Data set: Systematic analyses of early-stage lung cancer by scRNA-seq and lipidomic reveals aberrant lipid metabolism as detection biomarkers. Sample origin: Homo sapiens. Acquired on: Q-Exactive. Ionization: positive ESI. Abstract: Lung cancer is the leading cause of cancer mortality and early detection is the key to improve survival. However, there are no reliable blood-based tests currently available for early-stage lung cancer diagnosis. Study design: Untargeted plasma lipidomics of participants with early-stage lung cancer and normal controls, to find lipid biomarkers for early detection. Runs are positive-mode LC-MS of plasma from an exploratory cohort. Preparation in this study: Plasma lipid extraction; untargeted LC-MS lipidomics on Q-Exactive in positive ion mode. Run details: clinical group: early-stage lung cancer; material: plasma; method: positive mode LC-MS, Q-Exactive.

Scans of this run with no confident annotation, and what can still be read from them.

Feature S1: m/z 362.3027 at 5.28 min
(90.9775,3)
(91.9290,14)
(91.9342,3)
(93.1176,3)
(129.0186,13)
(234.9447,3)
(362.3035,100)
Best ion formula, uncertain: C21H41NNaO2+. This ion alone may not settle the call.

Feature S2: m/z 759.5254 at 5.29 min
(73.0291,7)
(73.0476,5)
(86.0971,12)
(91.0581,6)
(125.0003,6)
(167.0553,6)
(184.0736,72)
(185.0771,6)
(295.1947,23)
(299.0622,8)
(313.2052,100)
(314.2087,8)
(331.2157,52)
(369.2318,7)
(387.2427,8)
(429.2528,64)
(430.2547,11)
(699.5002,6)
Fragments with one fitting formula: 86.0971 C5H12N+, 73.0291 C3H5O2+.

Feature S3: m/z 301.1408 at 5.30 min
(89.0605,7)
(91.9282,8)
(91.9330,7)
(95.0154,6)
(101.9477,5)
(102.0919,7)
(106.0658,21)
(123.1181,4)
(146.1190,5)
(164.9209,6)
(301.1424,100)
Fragments with one fitting formula: 123.1181 C9H15+, 106.0658 C7H8N+, 89.0605 C4H9O2+.
